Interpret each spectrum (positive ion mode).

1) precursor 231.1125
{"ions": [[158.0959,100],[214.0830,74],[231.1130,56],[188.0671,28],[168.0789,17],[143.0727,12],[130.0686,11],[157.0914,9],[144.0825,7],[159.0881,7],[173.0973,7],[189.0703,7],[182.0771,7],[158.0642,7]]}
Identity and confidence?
Ion formula C13H15N2O2+; adduct and structure open. A better scan would help confirm this. RT = 1.8 min

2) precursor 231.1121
{"ions": [[158.0960,100,"C11H12N+ loss of C2H3NO2"],[231.1123,71,"C13H15N2O2+ precursor"],[214.0847,68,"C13H12NO2+ loss of NH3"],[188.0696,42,"C11H10NO2+ loss of C2H5N"],[168.0787,23],[159.0986,13],[157.0853,12],[156.0837,12],[215.0865,12],[130.0657,12],[118.0620,9],[167.0766,7],[143.0675,7],[213.0974,6]]}
Identity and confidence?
[M+H]+ of C13H14N2O2, probably Tetrahydroharman-3-carboxylic acid, CC1NC(C(=O)O)Cc2c1[nH]c1ccccc21. A better scan would help confirm this. RT = 1.8 min.
Possible structures for C13H14N2O2 [M+H]+ (probability): Tetrahydroharman-3-carboxylic acid, CC1NC(C(=O)O)Cc2c1[nH]c1ccccc21 0.80 | other 0.20

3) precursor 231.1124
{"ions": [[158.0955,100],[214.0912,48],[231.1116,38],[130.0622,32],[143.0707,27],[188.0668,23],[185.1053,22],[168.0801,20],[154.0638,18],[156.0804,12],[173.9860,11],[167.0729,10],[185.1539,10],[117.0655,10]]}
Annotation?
Ion formula C13H15N2O2+; adduct and structure open. A better scan would help confirm this. RT = 1.8 min

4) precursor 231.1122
{"ions": [[158.0955,100,"C11H12N+ loss of C2H3NO2"],[143.0712,67],[214.0862,58,"C13H12NO2+ loss of NH3"],[168.0818,24],[188.0673,23],[156.0824,21],[159.0970,17],[154.0641,16,"C11H8N+ loss of C2H7NO2"],[130.0647,13,"C9H8N+ indolylmethyl (quinolinium)"],[146.0587,13,"C9H8NO+ loss of C4H7NO"],[115.0557,13],[185.1067,12,"C12H13N2+ loss of CH2O2"],[189.0727,12],[128.0612,9]]}
Which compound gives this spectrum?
[M+H]+ of C13H14N2O2, probably Tetrahydroharman-3-carboxylic acid, CC1NC(C(=O)O)Cc2c1[nH]c1ccccc21. Likely class: Harmala alkaloids. A better scan would help confirm this. RT = 1.8 min.
Possible structures for C13H14N2O2 [M+H]+ (probability): Tetrahydroharman-3-carboxylic acid, CC1NC(C(=O)O)Cc2c1[nH]c1ccccc21 0.80 | other 0.20

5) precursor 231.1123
{"ions": [[158.0954,100,"C11H12N+ loss of C2H3NO2"],[130.0640,19,"C9H8N+ indolylmethyl (quinolinium)"],[231.1118,19,"C13H15N2O2+ precursor"],[188.0711,15],[168.0831,14],[214.0851,13,"C13H12NO2+ loss of NH3"],[215.0863,9],[157.0871,8],[188.0465,7],[114.9708,7],[143.0716,7],[187.1307,7],[190.0749,6],[146.0558,6]]}
Best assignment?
[M+H]+ of C13H14N2O2, probably Tetrahydroharman-3-carboxylic acid, CC1NC(C(=O)O)Cc2c1[nH]c1ccccc21. Likely class: Harmala alkaloids. A better scan would help confirm this. RT = 1.8 min.
Possible structures for C13H14N2O2 [M+H]+ (probability): Tetrahydroharman-3-carboxylic acid, CC1NC(C(=O)O)Cc2c1[nH]c1ccccc21 0.80 | other 0.20

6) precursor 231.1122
{"ions": [[158.0950,100,"C11H12N+ loss of C2H3NO2"],[231.1113,86,"C13H15N2O2+ precursor"],[214.0854,65,"C13H12NO2+ loss of NH3"],[168.0815,29],[157.0866,23],[143.0723,22,"C10H9N+•"],[188.0709,19],[215.0886,16],[98.0012,14],[158.1357,12],[141.0710,10],[144.0764,10],[154.0407,10],[189.0821,10]]}
Best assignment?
C13H15N2O2+; most likely C13H14N2O2 as [M+H]+. No structure assigned. A better scan would help confirm this. RT = 1.8 min.
Possible structures for C13H14N2O2 [M+H]+ (probability): Tetrahydroharman-3-carboxylic acid, CC1NC(C(=O)O)Cc2c1[nH]c1ccccc21 0.20 | other 0.80

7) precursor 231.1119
{"ions": [[158.0956,100,"C11H12N+ loss of C2H3NO2"],[188.0718,43],[231.1116,37,"C13H15N2O2+ precursor"],[214.0831,22],[157.0886,16,"C11H11N+•"],[143.0692,12],[196.0684,11],[154.0618,10],[104.0485,9,"C7H6N+ loss of C6H9NO2"],[170.0940,9],[117.0572,8],[146.0869,8],[155.0735,7],[159.0947,7]]}
What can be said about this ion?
[M+H]+ of C13H14N2O2, probably Tetrahydroharman-3-carboxylic acid, CC1NC(C(=O)O)Cc2c1[nH]c1ccccc21. A better scan would help confirm this. RT = 1.8 min.
Possible structures for C13H14N2O2 [M+H]+ (probability): Tetrahydroharman-3-carboxylic acid, CC1NC(C(=O)O)Cc2c1[nH]c1ccccc21 0.77 | other 0.23

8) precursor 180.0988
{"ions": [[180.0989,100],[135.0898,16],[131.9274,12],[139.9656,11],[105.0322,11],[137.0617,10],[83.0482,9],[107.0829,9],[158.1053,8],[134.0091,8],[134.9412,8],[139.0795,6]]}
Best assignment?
Tentative composition C8H15NNaO2+. Another ion of the same compound would help confirm this. RT = 2.1 min

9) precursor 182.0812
{"ions": [[164.0692,100,"C9H10NO2+ loss of H2O"],[136.0733,29],[113.9640,14],[165.0708,14],[159.9671,13],[146.0587,9,"C9H8NO+ loss of 2 H2O"],[84.9583,8],[150.0731,8],[177.9795,8],[137.0763,7],[157.9978,7],[90.9472,7],[107.0858,6,"C8H11+ loss of CHNO3"],[179.1296,6]]}
Best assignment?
C9H12NO3+; most likely C9H11NO3 as [M+H]+. No structure assigned. A better scan would help confirm this. RT = 2.2 min

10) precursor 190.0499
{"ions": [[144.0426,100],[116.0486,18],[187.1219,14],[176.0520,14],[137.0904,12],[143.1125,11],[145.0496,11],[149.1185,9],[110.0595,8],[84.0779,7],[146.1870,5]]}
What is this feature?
C10H8NO3+; most likely C10H7NO3 as [M+H]+. No structure assigned. RT = 2.2 min

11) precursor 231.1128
{"ions": [[158.0958,100,"C11H12N+ loss of C2H3NO2"],[214.0858,34,"C13H12NO2+ loss of NH3"],[143.0699,33],[188.0706,28,"C11H10NO2+ loss of C2H5N"],[168.0830,24],[156.0785,22],[159.0983,17],[115.0540,13,"C9H7+ loss of C4H8N2O2"],[154.0652,13,"C11H8N+ loss of C2H7NO2"],[144.0808,11,"C10H10N+ loss of C3H5NO2"],[130.0668,10],[185.1092,10],[109.0946,8],[157.0835,8]]}
What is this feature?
[M+H]+ of C13H14N2O2, probably Tetrahydroharman-3-carboxylic acid, CC1NC(C(=O)O)Cc2c1[nH]c1ccccc21. Likely class: Harmala alkaloids. A better scan would help confirm this. RT = 2.2 min.
Possible structures for C13H14N2O2 [M+H]+ (probability): Tetrahydroharman-3-carboxylic acid, CC1NC(C(=O)O)Cc2c1[nH]c1ccccc21 0.79 | other 0.21

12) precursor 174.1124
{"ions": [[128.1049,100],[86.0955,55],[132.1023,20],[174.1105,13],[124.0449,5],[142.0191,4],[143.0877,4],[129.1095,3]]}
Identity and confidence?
Ion formula C8H16NO3+; adduct and structure open. A better scan would help confirm this. RT = 2.2 min

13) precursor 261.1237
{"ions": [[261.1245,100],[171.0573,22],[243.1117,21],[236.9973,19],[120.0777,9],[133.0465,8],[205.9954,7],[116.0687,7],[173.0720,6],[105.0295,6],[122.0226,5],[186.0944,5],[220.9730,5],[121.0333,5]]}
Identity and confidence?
Precursor loses H2O to 243.1117. RT = 2.3 min

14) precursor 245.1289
{"ions": [[245.1281,100,"C14H17N2O2+ precursor"],[86.0959,76,"C5H12N+ loss of C9H5NO2"],[227.0831,14],[169.0780,12],[163.1219,12,"C10H15N2+ loss of C4H2O2"],[175.0587,11],[199.0928,11],[143.0557,10],[207.0622,10],[197.0723,8],[161.0687,8],[172.0791,7],[90.0376,6],[200.1898,6]]}
Annotation?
C14H17N2O2+; most likely C14H16N2O2 as [M+H]+. No structure assigned. A better scan would help confirm this. RT = 2.3 min

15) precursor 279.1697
{"ions": [[120.0797,100,"C8H10N+ loss of C7H13NO3"],[279.1696,19,"C15H23N2O3+ precursor"],[121.0841,11],[233.1631,9,"C14H21N2O+ loss of CH2O2"],[132.1014,5,"C6H14NO2+ loss of C9H9NO"],[86.0938,5]]}
Which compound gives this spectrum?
C15H23N2O3+; most likely C15H22N2O3 as [M+H]+. No structure assigned. Likely class: Carboxylic acids and derivatives. A better scan would help confirm this. RT = 2.4 min.
Possible structures for C15H22N2O3 [M+H]+ (probability): Phenylalanylisoleucine, CCC(C)C(NC(=O)C(N)Cc1ccccc1)C(=O)O 0.14 | H-Phe-Leu-OH, CC(C)CC(NC(=O)C(N)Cc1ccccc1)C(=O)O 0.05 | other 0.81

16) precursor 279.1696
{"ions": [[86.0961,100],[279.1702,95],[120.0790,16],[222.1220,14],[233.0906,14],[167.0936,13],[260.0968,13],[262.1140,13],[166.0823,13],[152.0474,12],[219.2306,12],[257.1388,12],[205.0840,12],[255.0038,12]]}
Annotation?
C15H23N2O3+; most likely C15H22N2O3 as [M+H]+. No structure assigned. RT = 2.4 min

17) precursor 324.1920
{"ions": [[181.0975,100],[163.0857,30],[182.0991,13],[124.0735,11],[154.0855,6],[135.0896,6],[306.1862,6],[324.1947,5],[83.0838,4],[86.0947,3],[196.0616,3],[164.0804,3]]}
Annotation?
Tentative composition C16H26N3O4+. A better scan would help confirm this. RT = 2.4 min

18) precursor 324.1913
{"ions": [[181.0964,100,"C9H13N2O2+ loss of C7H13NO2"],[163.0862,66,"C9H11N2O+ loss of C7H15NO3"],[182.1023,22],[324.1942,14,"C16H26N3O4+ precursor"],[135.0885,12],[126.0900,11,"C7H12NO+ loss of C9H14N2O3"],[136.0733,9],[255.7805,6],[238.0967,6],[221.0863,6],[111.0525,6],[218.1365,6],[81.0686,5,"C6H9+"],[183.0585,5]]}
Annotation?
C16H26N3O4+; most likely C16H25N3O4 as [M+H]+. No structure assigned. A better scan would help confirm this. RT = 2.4 min

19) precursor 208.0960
{"ions": [[120.0811,100,"C8H10N+ loss of C3H4O3"],[166.0845,52],[162.0900,33,"C10H12NO+ loss of CH2O2"],[103.0541,4,"C8H7+ loss of C3H7NO3"],[121.0927,4],[167.0853,4],[94.0736,4],[162.0093,4],[191.0340,4],[124.0906,3],[178.0634,3],[173.0986,3]]}
Identity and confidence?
Tentatively N-acetylphenylalanine, CC(=O)NC(Cc1ccccc1)C(=O)O (C11H13NO3, [M+H]+). A better scan would help confirm this. RT = 2.5 min.
Possible structures for C11H13NO3 [M+H]+ (probability): N-acetylphenylalanine, CC(=O)NC(Cc1ccccc1)C(=O)O 0.60 | other 0.40

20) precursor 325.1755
{"ions": [[182.0804,100,"C9H12NO3+ loss of C7H13NO2"],[164.0691,79,"C9H10NO2+ loss of C7H15NO3"],[136.0752,41,"C8H10NO+ loss of C8H15NO4"],[124.0730,16],[183.0823,15],[289.1551,8],[165.0718,8],[126.0908,7,"C7H12NO+ loss of C9H13NO4"],[325.1743,6,"C16H25N2O5+ precursor"]]}
Best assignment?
C16H25N2O5+; most likely C16H24N2O5 as [M+H]+. No structure assigned. A better scan would help confirm this. RT = 2.5 min

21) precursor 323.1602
{"ions": [[182.0804,100,"C9H12NO3+ loss of C7H11NO2"],[164.0702,41,"C9H10NO2+ loss of C7H13NO3"],[124.0742,11,"C7H10NO+ loss of C9H13NO4"],[136.0746,10,"C8H10NO+ loss of C8H13NO4"],[183.0840,9],[165.0746,8],[323.1588,5,"C16H23N2O5+ precursor"],[304.1667,4],[126.0894,3],[321.1474,3]]}
Best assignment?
Tentative composition C16H23N2O5+. RT = 2.5 min

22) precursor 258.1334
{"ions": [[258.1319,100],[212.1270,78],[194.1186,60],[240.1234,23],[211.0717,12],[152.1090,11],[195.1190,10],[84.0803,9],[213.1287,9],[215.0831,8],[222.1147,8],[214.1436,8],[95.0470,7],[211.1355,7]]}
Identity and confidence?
Tentative composition C12H20NO5+. A better scan would help confirm this. RT = 2.6 min

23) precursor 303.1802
{"ions": [[203.1432,100,"C14H19O+ loss of CH8O5"],[221.1544,44],[159.1163,24,"C12H15+ loss of C3H12O6"],[204.1472,24],[115.0736,23],[119.0843,11,"C9H11+ loss of C6H16O6"],[267.1592,8,"C15H23O4+ loss of 2 H2O"],[222.1563,8],[249.1447,7],[161.1329,6],[239.1621,4,"C14H23O3+ loss of CH2O2 + H2O"],[231.1371,3],[250.1510,3]]}
What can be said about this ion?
Tentative composition C15H27O6+. A better scan would help confirm this. RT = 2.6 min

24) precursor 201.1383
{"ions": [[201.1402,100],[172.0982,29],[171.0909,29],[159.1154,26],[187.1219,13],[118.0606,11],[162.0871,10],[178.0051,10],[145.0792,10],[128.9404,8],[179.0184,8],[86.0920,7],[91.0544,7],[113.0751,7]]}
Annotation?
Small ions: 171.0909 C11H11N2+, 91.0544 C7H7+. RT = 2.6 min

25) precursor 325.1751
{"ions": [[164.0695,100,"C9H10NO2+ loss of C7H15NO3"],[182.0801,55,"C9H12NO3+ loss of C7H13NO2"],[136.0756,47,"C8H10NO+ loss of C8H15NO4"],[183.0835,15],[165.0754,13],[126.0902,8,"C7H12NO+ loss of C9H13NO4"],[323.1968,5],[122.0627,4],[83.0853,4],[220.1304,3]]}
Which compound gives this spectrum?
Tentative composition C16H25N2O5+. A better scan would help confirm this. RT = 2.6 min

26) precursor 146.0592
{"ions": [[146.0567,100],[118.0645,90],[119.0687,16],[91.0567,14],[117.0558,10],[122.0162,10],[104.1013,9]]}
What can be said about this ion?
Precursor loses CO to 118.0645. Small ions: 118.0645 C8H8N+. Formula candidates: C9H8NO+ (36% of fragment height). RT = 2.6 min

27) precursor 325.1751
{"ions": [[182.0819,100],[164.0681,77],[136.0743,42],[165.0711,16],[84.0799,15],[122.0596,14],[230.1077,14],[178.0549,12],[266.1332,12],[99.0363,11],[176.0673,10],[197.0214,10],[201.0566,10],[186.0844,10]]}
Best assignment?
Tentative composition C16H25N2O5+. RT = 2.6 min

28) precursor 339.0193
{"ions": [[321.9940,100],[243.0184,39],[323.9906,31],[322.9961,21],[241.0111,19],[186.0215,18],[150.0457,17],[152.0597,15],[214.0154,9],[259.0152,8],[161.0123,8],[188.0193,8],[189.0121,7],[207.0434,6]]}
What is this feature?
Ion formula C14H12ClN2O4S+; adduct and structure open. RT = 2.7 min

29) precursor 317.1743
{"ions": [[281.1523,100,"C19H21O2+ loss of 2 H2O"],[169.0998,87,"C13H13+ loss of C6H12O4"],[239.1412,68,"C17H19O+ loss of C2H6O3"],[221.1327,63],[185.1321,60,"C14H17+ loss of C5H8O4"],[281.1171,54],[299.1615,52],[171.1175,50],[195.1167,50,"C15H15+ loss of C4H10O4"],[263.1430,50,"C19H19O+ loss of 3 H2O"],[211.1470,48,"C16H19+ loss of C3H6O4"],[257.1523,47,"C17H21O2+ loss of C2H4O2"],[197.1313,41,"C15H17+ loss of C4H8O4"],[143.0831,39]]}
Best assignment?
C19H25O4+; most likely C19H24O4 as [M+H]+. No structure assigned. RT = 2.7 min

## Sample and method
Species: Homo sapiens
Acquired on: maXis
This injection: clinical group: healthy; method: reverse phase C18, ESI positive, maXis II; extract: methanol-water (1:1); material: feces
Title: twin study
Tags: fecal, NAFLD, twins
Accession: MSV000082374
